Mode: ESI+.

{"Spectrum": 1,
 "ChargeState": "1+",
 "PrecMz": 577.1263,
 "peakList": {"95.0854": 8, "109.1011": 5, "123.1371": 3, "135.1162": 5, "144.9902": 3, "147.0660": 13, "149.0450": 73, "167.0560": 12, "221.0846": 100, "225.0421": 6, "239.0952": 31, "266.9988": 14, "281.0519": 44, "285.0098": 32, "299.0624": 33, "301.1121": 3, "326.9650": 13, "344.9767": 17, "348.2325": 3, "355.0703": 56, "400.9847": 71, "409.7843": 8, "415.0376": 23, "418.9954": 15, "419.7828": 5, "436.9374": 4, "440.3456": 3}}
Low-mass fragments fit 109.1011 C8H13+, 95.0854 C7H11+. Retention time: 1210 s.

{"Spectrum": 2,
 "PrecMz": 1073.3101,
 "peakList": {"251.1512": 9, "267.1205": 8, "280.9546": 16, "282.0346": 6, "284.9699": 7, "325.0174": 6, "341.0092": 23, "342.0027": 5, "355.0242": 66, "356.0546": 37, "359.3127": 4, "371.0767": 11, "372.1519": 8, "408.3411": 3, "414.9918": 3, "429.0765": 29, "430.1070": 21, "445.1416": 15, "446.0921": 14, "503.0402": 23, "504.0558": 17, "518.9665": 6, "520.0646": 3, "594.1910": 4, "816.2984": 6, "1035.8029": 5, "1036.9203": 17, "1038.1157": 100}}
Best ion formula, uncertain: C50H57O26+. Confidence 0.53. Retention time: 1214 s.
Annotated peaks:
m/z 325.0174 C13H9O10+
m/z 356.0546 C18H12O8+•
m/z 371.0767 C19H15O8+
m/z 430.1070 C25H18O7+•
m/z 445.1416 C30H21O4+

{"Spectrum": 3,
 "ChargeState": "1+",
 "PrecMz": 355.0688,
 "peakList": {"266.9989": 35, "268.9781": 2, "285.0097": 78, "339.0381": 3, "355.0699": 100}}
Likely siloxane background ion. Confidence 0.95. Retention time: 1218 s.

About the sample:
Mass spectrometer: LTQ Velos ETD
Study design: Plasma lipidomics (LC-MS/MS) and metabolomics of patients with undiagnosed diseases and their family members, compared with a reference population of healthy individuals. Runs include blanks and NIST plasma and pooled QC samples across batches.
Run details: run type: blank; method: LC-MS/MS lipidomics, positive mode
Data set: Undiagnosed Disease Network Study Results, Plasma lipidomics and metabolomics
